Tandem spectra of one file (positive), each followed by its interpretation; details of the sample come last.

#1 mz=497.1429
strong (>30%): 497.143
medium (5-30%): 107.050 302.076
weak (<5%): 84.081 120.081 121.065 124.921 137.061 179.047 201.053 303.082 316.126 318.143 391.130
Fragments with one fitting formula: 137.061 C8H9O2+, 121.065 C8H9O+, 107.050 C7H7O+, 84.081 C5H10N+. Elutes at 12.8 min.

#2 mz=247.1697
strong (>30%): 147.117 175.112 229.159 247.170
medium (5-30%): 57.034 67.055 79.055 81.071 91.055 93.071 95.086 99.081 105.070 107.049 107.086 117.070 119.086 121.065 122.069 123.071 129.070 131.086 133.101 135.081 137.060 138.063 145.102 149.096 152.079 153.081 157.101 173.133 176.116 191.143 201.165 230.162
C16H23O2+; most likely C16H22O2 as [M+H]+. No structure assigned. Elutes at 12.9 min.
Assigned peaks: m/z 57.034 C3H5O+; m/z 67.055 C5H7+; m/z 79.055 C6H7+; m/z 81.071 C6H9+; m/z 91.055 C7H7+; m/z 93.071 C7H9+; m/z 95.086 C7H11+; m/z 99.081 C6H11O+; m/z 105.070 C8H9+; m/z 107.049 C7H7O+; m/z 107.086 C8H11+; m/z 117.070 C9H9+; m/z 119.086 C9H11+; m/z 121.065 C8H9O+; m/z 129.070 C10H9+; m/z 131.086 C10H11+; m/z 133.101 C10H13+; m/z 135.081 C9H11O+; m/z 137.060 C8H9O2+; m/z 145.102 C11H13+; m/z 147.117 C11H15+; m/z 149.096 C10H13O+ (C6H10O lost); m/z 157.101 C12H13+ (C4H10O2 lost); m/z 173.133 C13H17+ (C3H6O2 lost); m/z 175.112 C12H15O+ (C4H8O lost); m/z 191.143 C13H19O+ (C3H4O lost); m/z 201.165 C15H21+ (CH2O2 lost); m/z 247.170 C16H23O2+ precursor

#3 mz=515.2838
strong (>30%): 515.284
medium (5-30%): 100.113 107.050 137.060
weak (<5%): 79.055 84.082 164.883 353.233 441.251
Ion formula probably C24H44NaO10+. This scan alone may not settle the call. Elutes at 12.9 min.
Assigned peaks: m/z 79.055 C6H7+; m/z 107.050 C7H7O+; m/z 137.060 C8H9O2+; m/z 441.251 C23H37O8+ (CH7NaO2 lost); m/z 515.284 C24H44NaO10+ precursor

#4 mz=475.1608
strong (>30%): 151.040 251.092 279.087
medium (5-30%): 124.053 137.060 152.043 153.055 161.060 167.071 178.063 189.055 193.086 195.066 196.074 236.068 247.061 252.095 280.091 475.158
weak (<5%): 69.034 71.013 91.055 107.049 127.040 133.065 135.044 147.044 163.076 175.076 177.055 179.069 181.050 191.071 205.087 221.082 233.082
Ion formula probably C24H27O10+. Elutes at 12.8 min.
Assigned peaks: m/z 71.013 C3H3O2+; m/z 137.060 C8H9O2+; m/z 151.040 C8H7O3+; m/z 153.055 C8H9O3+; m/z 161.060 C10H9O2+; m/z 167.071 C9H11O3+; m/z 178.063 C10H10O3+•; m/z 189.055 C11H9O3+; m/z 191.071 C11H11O3+; m/z 193.086 C11H13O3+; m/z 195.066 C10H11O4+; m/z 221.082 C12H13O4+; m/z 247.061 C13H11O5+; m/z 251.092 C13H15O5+; m/z 279.087 C14H15O6+; m/z 475.158 C24H27O10+ precursor

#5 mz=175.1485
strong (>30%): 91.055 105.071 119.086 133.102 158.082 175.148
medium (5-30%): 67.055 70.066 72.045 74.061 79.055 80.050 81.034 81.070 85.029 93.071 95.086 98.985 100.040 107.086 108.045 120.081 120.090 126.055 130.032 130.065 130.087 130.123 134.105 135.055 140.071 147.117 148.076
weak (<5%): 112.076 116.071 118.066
Mass differences fit C2H4 to 147.117, C3H6 to 133.102, C4H8 to 119.086, C5H8 to 107.086. Fragments with one fitting formula: 133.102 C10H13+, 119.086 C9H11+, 107.086 C8H11+, 105.071 C8H9+, 95.086 C7H11+, 93.071 C7H9+, 91.055 C7H7+, 81.070 C6H9+, 79.055 C6H7+, 67.055 C5H7+. Elutes at 12.9 min.

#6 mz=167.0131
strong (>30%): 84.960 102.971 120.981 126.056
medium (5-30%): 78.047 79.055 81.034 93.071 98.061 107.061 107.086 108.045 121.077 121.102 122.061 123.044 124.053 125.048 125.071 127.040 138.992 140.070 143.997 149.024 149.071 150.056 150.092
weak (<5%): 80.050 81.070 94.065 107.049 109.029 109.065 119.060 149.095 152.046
Probably not a sample metabolite as such: calcium adduct ion, CaC5H7N2O2+. Elutes at 12.9 min.

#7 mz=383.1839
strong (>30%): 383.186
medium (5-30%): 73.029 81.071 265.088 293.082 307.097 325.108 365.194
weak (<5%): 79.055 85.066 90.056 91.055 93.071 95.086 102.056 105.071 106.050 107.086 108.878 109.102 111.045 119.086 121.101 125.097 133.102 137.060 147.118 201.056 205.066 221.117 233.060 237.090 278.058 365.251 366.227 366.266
Ion formula probably C18H32KO6+. This ion alone may not settle the call. Elutes at 12.9 min.

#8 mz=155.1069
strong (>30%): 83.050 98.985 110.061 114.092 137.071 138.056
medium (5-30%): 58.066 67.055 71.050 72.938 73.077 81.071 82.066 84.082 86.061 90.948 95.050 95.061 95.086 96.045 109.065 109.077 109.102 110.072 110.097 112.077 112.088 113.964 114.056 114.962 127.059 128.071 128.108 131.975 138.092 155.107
Mass differences fit CH2O2 to 109.102, C2H6O to 109.065, C2H4O2 to 95.086. Fragments with one fitting formula: 114.092 C6H12NO+, 112.088 C5H10N3+, 112.077 C6H10NO+, 110.097 C7H12N+, 110.072 C5H8N3+, 110.061 C6H8NO+, 109.102 C8H13+, 109.077 C6H9N2+, 109.065 C7H9O+, 96.045 C5H6NO+, 95.086 C7H11+, 95.061 C5H7N2+, 95.050 C6H7O+, 86.061 C4H8NO+, 84.082 C5H10N+, 83.050 C5H7O+, 82.066 C5H8N+, 71.050 C4H7O+. Elutes at 12.9 min.

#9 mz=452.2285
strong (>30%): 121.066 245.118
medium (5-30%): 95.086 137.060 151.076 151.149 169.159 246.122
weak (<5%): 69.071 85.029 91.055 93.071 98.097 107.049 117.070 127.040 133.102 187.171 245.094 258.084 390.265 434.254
C23H34NO8+; most likely C23H30O8 as [M+NH4]+. No structure assigned. Elutes at 12.9 min.
Assigned peaks: m/z 95.086 C7H11+; m/z 121.066 C8H9O+; m/z 137.060 C8H9O2+; m/z 151.076 C9H11O2+; m/z 151.149 C11H19+; m/z 169.159 C11H21O+; m/z 245.118 C15H17O3+

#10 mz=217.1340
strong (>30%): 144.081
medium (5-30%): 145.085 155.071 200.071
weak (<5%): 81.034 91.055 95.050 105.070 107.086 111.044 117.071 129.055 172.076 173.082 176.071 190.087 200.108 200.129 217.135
[M+H]+ of C13H16N2O; probably C3:0 Tryptamine, CCC(=O)NCCc1c[nH]c2ccccc12 or a near isomer. Elutes at 12.8 min.
Possible structures for C13H16N2O [M+H]+ (probability): C3:0 Tryptamine, CCC(=O)NCCc1c[nH]c2ccccc12: 0.27; not listed: 0.73
Assigned peaks: m/z 144.081 C10H10N+ (C3H7NO lost); m/z 200.108 C13H14NO+ (NH3 lost); m/z 217.135 C13H17N2O+ precursor

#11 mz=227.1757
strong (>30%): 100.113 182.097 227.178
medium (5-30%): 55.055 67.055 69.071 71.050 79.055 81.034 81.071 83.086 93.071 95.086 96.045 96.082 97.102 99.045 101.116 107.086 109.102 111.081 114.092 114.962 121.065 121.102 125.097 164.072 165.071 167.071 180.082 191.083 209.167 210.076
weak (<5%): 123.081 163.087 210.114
The ion is C12H23N2O2+. This scan alone may not settle the call. Elutes at 12.9 min.
Assigned peaks: m/z 55.055 C4H7+; m/z 67.055 C5H7+; m/z 69.071 C5H9+; m/z 71.050 C4H7O+; m/z 79.055 C6H7+; m/z 81.034 C5H5O+; m/z 81.071 C6H9+; m/z 83.086 C6H11+; m/z 93.071 C7H9+; m/z 95.086 C7H11+; m/z 96.045 C5H6NO+; m/z 96.082 C6H10N+; m/z 97.102 C7H13+; m/z 99.045 C5H7O2+; m/z 100.113 C6H14N+; m/z 107.086 C8H11+; m/z 109.102 C8H13+; m/z 111.081 C7H11O+; m/z 114.092 C6H12NO+; m/z 121.065 C8H9O+; m/z 121.102 C9H13+; m/z 125.097 C8H13O+; m/z 227.178 C12H23N2O2+ precursor

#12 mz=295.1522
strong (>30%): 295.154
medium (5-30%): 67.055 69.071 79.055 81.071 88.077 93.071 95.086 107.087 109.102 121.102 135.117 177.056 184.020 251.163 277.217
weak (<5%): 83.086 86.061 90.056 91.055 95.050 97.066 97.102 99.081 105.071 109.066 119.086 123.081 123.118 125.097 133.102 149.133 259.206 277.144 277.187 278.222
Ion formula probably C14H24NaO5+. Elutes at 12.9 min.
Assigned peaks: m/z 67.055 C5H7+; m/z 69.071 C5H9+; m/z 79.055 C6H7+; m/z 81.071 C6H9+; m/z 83.086 C6H11+; m/z 91.055 C7H7+; m/z 93.071 C7H9+; m/z 95.050 C6H7O+; m/z 95.086 C7H11+; m/z 97.066 C6H9O+; m/z 97.102 C7H13+; m/z 99.081 C6H11O+; m/z 105.071 C8H9+; m/z 107.087 C8H11+; m/z 109.066 C7H9O+; m/z 109.102 C8H13+; m/z 119.086 C9H11+; m/z 121.102 C9H13+; m/z 123.081 C8H11O+; m/z 123.118 C9H15+; m/z 125.097 C8H13O+; m/z 133.102 C10H13+; m/z 135.117 C10H15+; m/z 149.133 C11H17+; m/z 251.163 C13H24NaO3+ (CO2 lost); m/z 295.154 C14H24NaO5+ precursor

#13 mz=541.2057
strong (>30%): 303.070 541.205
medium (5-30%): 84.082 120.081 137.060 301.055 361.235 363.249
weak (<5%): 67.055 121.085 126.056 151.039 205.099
Fragments with one fitting formula: 151.039 C8H7O3+, 126.056 C6H8NO2+, 120.081 C8H10N+, 84.082 C5H10N+, 67.055 C5H7+. Elutes at 12.9 min.

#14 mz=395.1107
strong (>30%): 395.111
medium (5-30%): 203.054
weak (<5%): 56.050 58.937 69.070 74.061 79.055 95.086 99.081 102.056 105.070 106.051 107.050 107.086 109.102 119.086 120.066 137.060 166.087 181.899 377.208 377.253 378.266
Ion formula probably C20H20NaO7+. This scan alone may not settle the call. Elutes at 12.9 min.
Assigned peaks: m/z 69.070 C5H9+; m/z 79.055 C6H7+; m/z 95.086 C7H11+; m/z 99.081 C6H11O+; m/z 105.070 C8H9+; m/z 107.050 C7H7O+; m/z 107.086 C8H11+; m/z 109.102 C8H13+; m/z 119.086 C9H11+; m/z 137.060 C8H9O2+; m/z 203.054 C6H12NaO6+; m/z 395.111 C20H20NaO7+ precursor

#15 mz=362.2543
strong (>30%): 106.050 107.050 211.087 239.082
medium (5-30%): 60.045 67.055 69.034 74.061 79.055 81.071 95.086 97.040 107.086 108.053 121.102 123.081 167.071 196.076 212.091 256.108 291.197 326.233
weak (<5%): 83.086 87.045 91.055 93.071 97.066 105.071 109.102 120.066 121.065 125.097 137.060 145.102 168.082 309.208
Ion formula probably C18H36NO6+. Elutes at 12.9 min.
Assigned peaks: m/z 60.045 C2H6NO+; m/z 67.055 C5H7+; m/z 69.034 C4H5O+; m/z 74.061 C3H8NO+; m/z 79.055 C6H7+; m/z 81.071 C6H9+; m/z 91.055 C7H7+; m/z 95.086 C7H11+; m/z 105.071 C8H9+; m/z 106.050 C3H8NO3+; m/z 107.050 C7H7O+; m/z 107.086 C8H11+; m/z 109.102 C8H13+; m/z 120.066 C4H10NO3+; m/z 121.065 C8H9O+; m/z 121.102 C9H13+; m/z 123.081 C8H11O+; m/z 125.097 C8H13O+; m/z 137.060 C8H9O2+; m/z 167.071 C9H11O3+; m/z 291.197 C18H27O3+ (H9NO3 lost); m/z 309.208 C18H29O4+ (2 H2O + NH3 lost)

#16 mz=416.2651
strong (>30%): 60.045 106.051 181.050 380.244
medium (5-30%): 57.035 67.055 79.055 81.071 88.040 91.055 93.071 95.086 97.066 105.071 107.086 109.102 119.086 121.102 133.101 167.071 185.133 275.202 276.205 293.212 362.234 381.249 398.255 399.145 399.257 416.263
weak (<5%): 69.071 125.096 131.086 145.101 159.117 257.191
C21H38NO7+; most likely C21H37NO7 as [M+H]+. No structure assigned. Elutes at 12.9 min.
Assigned peaks: m/z 57.035 C3H5O+; m/z 60.045 C2H6NO+; m/z 67.055 C5H7+; m/z 69.071 C5H9+; m/z 79.055 C6H7+; m/z 81.071 C6H9+; m/z 88.040 C3H6NO2+; m/z 91.055 C7H7+; m/z 93.071 C7H9+; m/z 95.086 C7H11+; m/z 97.066 C6H9O+; m/z 105.071 C8H9+; m/z 106.051 C3H8NO3+; m/z 107.086 C8H11+; m/z 109.102 C8H13+; m/z 119.086 C9H11+; m/z 121.102 C9H13+; m/z 125.096 C8H13O+; m/z 131.086 C10H11+; m/z 133.101 C10H13+; m/z 145.101 C11H13+; m/z 167.071 C9H11O3+; m/z 181.050 C9H9O4+; m/z 185.133 C14H17+; m/z 275.202 C18H27O2+; m/z 293.212 C18H29O3+; m/z 362.234 C21H32NO4+ (3 H2O lost); m/z 398.255 C21H36NO6+ (H2O lost); m/z 416.263 C21H38NO7+ precursor

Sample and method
Sample origin: Cyrtopodium glutiniferum
Mass spectrometer: Q Exactive Plus
Preparation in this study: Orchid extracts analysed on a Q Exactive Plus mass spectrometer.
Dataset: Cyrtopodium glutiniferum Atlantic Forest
